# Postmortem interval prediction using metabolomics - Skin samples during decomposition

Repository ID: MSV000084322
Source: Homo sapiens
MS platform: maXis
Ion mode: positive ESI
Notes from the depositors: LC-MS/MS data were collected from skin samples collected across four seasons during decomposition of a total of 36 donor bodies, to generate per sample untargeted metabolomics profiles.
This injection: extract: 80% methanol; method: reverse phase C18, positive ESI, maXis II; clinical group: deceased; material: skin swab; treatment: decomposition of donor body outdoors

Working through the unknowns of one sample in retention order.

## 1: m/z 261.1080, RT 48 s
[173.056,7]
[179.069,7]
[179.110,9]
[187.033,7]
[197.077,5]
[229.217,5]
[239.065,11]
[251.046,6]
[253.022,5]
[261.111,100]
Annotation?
Best ion formula, uncertain: C13H18NaO4+. This ion alone may not settle the call.

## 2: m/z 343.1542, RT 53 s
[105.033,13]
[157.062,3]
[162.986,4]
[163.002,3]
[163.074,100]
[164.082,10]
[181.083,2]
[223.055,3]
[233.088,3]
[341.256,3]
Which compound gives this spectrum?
Fragments: 163.074 C10H11O2+, 105.033 C7H5O+. Tentatively Di(propylene glycol) dibenzoate, CC(COCC(C)OC(=O)c1ccccc1)OC(=O)c1ccccc1 (C20H22O5, [M+H]+). Class: Benzene and substituted derivatives. (p = 0.59).
Possible structures for C20H22O5 [M+H]+ (probability): Di(propylene glycol) dibenzoate, CC(COCC(C)OC(=O)c1ccccc1)OC(=O)c1ccccc1, p=59%; 2-(2-benzoyloxypropoxy)propyl benzoate, CC(COC(=O)c1ccccc1)OCC(C)OC(=O)c1ccccc1, p=11%; 3-(3-benzoyloxypropoxy)propyl benzoate, O=C(OCCCOCCCOC(=O)c1ccccc1)c1ccccc1, p=10%; 2-(1-benzoyloxypropan-2-yloxy)propyl benzoate, CC(COC(=O)c1ccccc1)OC(C)COC(=O)c1ccccc1, p=9%; none of these, p=11%

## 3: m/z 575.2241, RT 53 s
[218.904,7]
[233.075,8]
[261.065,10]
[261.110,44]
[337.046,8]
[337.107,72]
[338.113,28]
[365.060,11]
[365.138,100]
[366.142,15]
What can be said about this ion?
C31H36NaO9+; most likely C31H36O9 as [M+Na]+. No structure assigned. (p = 0.76)

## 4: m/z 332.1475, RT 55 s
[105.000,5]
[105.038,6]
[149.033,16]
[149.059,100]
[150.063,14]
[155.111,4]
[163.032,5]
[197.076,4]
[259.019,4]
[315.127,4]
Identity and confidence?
C18H22NO5+; most likely C18H18O5 as [M+NH4]+. No structure assigned. This scan alone may not settle the call. (p = 0.71).
Possible structures for C18H18O5 [M+NH4]+ (probability): Diethylene glycol dibenzoate, O=C(OCCOCCOC(=O)c1ccccc1)c1ccccc1, p=32%; none of these, p=68%

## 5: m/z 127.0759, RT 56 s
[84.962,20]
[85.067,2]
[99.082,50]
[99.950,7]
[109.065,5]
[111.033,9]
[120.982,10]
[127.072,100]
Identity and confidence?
Neutral losses: H2O to 109.065, CO to 99.082. No formula scored well. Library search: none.

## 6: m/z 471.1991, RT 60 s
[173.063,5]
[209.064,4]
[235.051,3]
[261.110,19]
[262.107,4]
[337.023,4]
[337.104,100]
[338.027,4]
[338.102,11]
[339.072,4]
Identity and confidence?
C24H32NaO8+; most likely C24H32O8 as [M+Na]+. No structure assigned. This scan alone may not settle the call. (p = 0.75)

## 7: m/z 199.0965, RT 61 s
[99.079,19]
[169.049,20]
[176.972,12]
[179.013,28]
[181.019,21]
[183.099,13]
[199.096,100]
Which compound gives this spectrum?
Ion formula C10H15O4+; adduct and structure open. This scan alone may not settle the call.

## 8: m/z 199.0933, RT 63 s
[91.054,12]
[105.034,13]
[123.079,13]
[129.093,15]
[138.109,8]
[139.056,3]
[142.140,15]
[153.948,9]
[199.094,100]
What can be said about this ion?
Ion formula C8H16NaO4+; adduct and structure open. This ion alone may not settle the call.

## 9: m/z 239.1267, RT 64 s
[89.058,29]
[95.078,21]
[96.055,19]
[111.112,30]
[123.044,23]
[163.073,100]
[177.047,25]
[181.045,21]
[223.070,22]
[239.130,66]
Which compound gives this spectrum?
Ion formula C13H19O4+; adduct and structure open. This scan alone may not settle the call. Much of the strong signal is not assigned to this ion.

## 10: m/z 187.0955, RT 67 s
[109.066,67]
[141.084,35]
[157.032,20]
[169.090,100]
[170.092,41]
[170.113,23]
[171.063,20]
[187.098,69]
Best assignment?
Best ion formula, uncertain: C9H15O4+. This scan alone may not settle the call. Much of the strong signal is not assigned to this ion.

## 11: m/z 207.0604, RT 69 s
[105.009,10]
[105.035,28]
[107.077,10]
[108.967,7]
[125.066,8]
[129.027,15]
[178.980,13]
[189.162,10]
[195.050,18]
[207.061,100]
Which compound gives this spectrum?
Best ion formula, uncertain: C9H12NaO4+. This scan alone may not settle the call.

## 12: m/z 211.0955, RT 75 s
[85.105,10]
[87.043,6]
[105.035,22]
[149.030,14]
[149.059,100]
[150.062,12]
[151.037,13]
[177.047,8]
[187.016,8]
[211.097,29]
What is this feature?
[M+H]+ of C11H14O4, probably 2-(2-Hydroxyethoxy)ethyl benzoate, O=C(OCCOCCO)c1ccccc1. This scan alone may not settle the call. (p = 0.76).
Possible structures for C11H14O4 [M+H]+ (probability): 2-(2-Hydroxyethoxy)ethyl benzoate, O=C(OCCOCCO)c1ccccc1, p=76%; none of these, p=24%

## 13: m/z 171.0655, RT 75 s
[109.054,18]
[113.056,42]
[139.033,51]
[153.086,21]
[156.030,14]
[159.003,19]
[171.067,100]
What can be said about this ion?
Best ion formula, uncertain: C8H11O4+. This scan alone may not settle the call. Much of the strong signal is not assigned to this ion.

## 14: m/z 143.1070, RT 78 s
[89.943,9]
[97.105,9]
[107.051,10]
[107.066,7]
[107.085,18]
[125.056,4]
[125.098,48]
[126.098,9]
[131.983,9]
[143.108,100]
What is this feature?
Neutral losses: H2O to 125.098, 2 H2O to 107.085. C8H15O2+; most likely C8H14O2 as [M+H]+. No structure assigned. This scan alone may not settle the call. (p = 0.91).
Possible structures for C8H14O2 [M+H]+ (probability): gamma-Octanolactone, CCCCC1CCC(=O)O1, p=9%; 3,6-Octanedione, CCC(=O)CCC(=O)CC, p=4%; 6-methylheptane-2,5-dione, CC(=O)CCC(=O)C(C)C, p=3%; 3-methylheptane-2,6-dione, CC(=O)CCC(C)C(C)=O, p=3%; 2,5-Octanedione, CCCC(=O)CCC(C)=O, p=3%; none of these, p=78%

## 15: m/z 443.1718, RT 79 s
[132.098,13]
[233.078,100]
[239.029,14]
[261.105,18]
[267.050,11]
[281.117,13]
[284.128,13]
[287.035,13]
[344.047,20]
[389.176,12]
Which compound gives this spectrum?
Neutral losses: C6H10O5 to 281.117. Best ion formula, uncertain: C22H28NaO8+. This scan alone may not settle the call. (p = 0.79)

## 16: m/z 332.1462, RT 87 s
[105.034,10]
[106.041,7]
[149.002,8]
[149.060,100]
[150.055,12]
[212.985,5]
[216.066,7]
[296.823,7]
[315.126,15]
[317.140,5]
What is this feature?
Fragments: 315.126 C18H19O5+, 150.055 C8H8NO2+, 149.060 C9H9O2+, 105.034 C7H5O+. [M+NH4]+ of C18H18O5, probably Diethylene glycol dibenzoate, O=C(OCCOCCOC(=O)c1ccccc1)c1ccccc1. Class: Benzene and substituted derivatives. (p = 0.83).
Possible structures for C18H18O5 [M+NH4]+ (probability): Diethylene glycol dibenzoate, O=C(OCCOCCOC(=O)c1ccccc1)c1ccccc1, p=83%; none of these, p=17%

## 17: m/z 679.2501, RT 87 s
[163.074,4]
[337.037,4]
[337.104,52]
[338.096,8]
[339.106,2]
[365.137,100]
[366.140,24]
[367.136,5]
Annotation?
Best ion formula, uncertain: C35H35N8O5S+. This scan alone may not settle the call. (p = 0.60).
Possible structures for C35H34N8O5S [M+H]+ (probability): [C-]#[N+]C(=Cc1cc2c(s1)-c1ccc(N(C)CCOC(=O)NCc3ccc(COc4nc(N)nc5nc[nH]c45)cc3)cc1C2(C)C)C(=O)OC, p=16%; COC(=O)C(C#N)=Cc1cc2c(s1)-c1ccc(N(C)CCOC(=O)NCc3ccc(COc4nc(N)nc5nc[nH]c45)cc3)cc1C2(C)C, p=7%; none of these, p=77%

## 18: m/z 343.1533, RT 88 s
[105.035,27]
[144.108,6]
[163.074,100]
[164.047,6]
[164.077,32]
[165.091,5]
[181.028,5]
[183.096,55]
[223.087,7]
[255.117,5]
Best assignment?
Assigned ions: 165.091 C10H13O2+, 163.074 C10H11O2+, 105.035 C7H5O+. Tentatively Di(propylene glycol) dibenzoate, CC(COCC(C)OC(=O)c1ccccc1)OC(=O)c1ccccc1 or a related isomer (C20H22O5, [M+H]+). (p = 0.59).
Possible structures for C20H22O5 [M+H]+ (probability): Di(propylene glycol) dibenzoate, CC(COCC(C)OC(=O)c1ccccc1)OC(=O)c1ccccc1, p=30%; 2-(2-benzoyloxypropoxy)propyl benzoate, CC(COC(=O)c1ccccc1)OCC(C)OC(=O)c1ccccc1, p=20%; 3-(3-benzoyloxypropoxy)propyl benzoate, O=C(OCCCOCCCOC(=O)c1ccccc1)c1ccccc1, p=10%; 3-(2-benzoyloxypropoxy)propyl benzoate, CC(COCCCOC(=O)c1ccccc1)OC(=O)c1ccccc1, p=4%; none of these, p=36%

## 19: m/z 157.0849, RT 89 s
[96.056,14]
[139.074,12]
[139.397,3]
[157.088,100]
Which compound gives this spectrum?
Neutral losses: H2O to 139.074. Best ion formula, uncertain: C8H13O3+. This scan alone may not settle the call. (p = 0.75).
Possible structures for C8H12O3 [M+H]+ (probability): 4,5,6,7,8,8a-hexahydro-3aH-cyclohepta[d][1,3]dioxol-2-one, O=C1OC2CCCCCC2O1, p=17%; 7a-methyl-4,5,6,7-tetrahydro-3aH-1,3-benzodioxol-2-one, CC12CCCCC1OC(=O)O2, p=9%; 3a-hydroxy-3,4,5,6,7,7a-hexahydro-1-benzofuran-2-one, O=C1CC2(O)CCCCC2O1, p=4%; none of these, p=70%

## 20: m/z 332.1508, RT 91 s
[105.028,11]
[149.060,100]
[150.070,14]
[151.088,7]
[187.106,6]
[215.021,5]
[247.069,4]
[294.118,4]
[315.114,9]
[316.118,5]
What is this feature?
Main product ions: 316.118 C17H18NO5+, 149.060 C9H9O2+. C18H22NO5+; most likely C18H18O5 as [M+NH4]+. No structure assigned. (p = 0.73).
Possible structures for C18H18O5 [M+NH4]+ (probability): Diethylene glycol dibenzoate, O=C(OCCOCCOC(=O)c1ccccc1)c1ccccc1, p=38%; none of these, p=62%

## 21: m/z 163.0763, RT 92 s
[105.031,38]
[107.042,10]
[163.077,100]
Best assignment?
Ion formula C10H11O2+; adduct and structure open. This scan alone may not settle the call.

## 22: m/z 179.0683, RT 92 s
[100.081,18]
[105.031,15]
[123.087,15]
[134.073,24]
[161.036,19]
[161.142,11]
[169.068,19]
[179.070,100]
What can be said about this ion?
Best ion formula, uncertain: C10H11O3+. This scan alone may not settle the call.

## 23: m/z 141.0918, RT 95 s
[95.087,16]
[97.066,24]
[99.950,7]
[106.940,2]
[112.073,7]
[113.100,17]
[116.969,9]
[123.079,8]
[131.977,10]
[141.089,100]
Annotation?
Neutral losses: CH2O2 to 95.087. Low-mass fragments fit 97.066 C6H9O+, 95.087 C7H11+. No formula scored well. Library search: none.

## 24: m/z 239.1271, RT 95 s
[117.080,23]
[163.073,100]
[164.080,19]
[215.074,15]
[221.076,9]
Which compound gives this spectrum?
Ion formula C13H19O4+; adduct and structure open. This scan alone may not settle the call. Much of the strong signal is not assigned to this ion.

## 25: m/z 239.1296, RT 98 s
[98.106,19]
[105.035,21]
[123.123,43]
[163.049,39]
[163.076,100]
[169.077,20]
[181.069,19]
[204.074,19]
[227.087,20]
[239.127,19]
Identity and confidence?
Ion formula C13H19O4+; adduct and structure open. This scan alone may not settle the call. Much of the strong signal is not assigned to this ion.

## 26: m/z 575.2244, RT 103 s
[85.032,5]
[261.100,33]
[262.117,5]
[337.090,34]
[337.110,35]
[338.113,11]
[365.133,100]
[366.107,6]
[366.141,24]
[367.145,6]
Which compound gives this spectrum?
C31H36NaO9+; most likely C31H36O9 as [M+Na]+. No structure assigned. This scan alone may not settle the call. (p = 0.74)

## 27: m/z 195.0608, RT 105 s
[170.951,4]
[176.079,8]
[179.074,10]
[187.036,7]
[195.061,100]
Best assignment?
Best ion formula, uncertain: C8H12NaO4+. This scan alone may not settle the call.

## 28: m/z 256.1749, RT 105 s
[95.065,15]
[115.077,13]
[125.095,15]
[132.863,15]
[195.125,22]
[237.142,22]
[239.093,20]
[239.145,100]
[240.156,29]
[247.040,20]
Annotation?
Ion formula C10H26NO6+; adduct and structure open. This scan alone may not settle the call.

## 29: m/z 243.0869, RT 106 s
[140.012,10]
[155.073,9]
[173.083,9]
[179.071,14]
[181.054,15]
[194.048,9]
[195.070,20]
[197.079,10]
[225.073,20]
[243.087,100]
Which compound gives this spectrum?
Neutral losses: CH2O2 + H2O to 179.071. Best ion formula, uncertain: C11H15O6+. This scan alone may not settle the call.

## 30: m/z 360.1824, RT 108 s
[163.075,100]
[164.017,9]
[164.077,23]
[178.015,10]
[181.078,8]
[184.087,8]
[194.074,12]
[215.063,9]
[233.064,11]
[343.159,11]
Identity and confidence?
Neutral losses: NH3 to 343.159. Tentatively Di(propylene glycol) dibenzoate, CC(COCC(C)OC(=O)c1ccccc1)OC(=O)c1ccccc1 (C20H22O5, [M+NH4]+). This scan alone may not settle the call. (p = 0.56).
Possible structures for C20H22O5 [M+NH4]+ (probability): Di(propylene glycol) dibenzoate, CC(COCC(C)OC(=O)c1ccccc1)OC(=O)c1ccccc1, p=56%; 3-(3-benzoyloxypropoxy)propyl benzoate, O=C(OCCCOCCCOC(=O)c1ccccc1)c1ccccc1, p=9%; 2-(2-benzoyloxypropoxy)propyl benzoate, CC(COC(=O)c1ccccc1)OCC(C)OC(=O)c1ccccc1, p=9%; none of these, p=26%
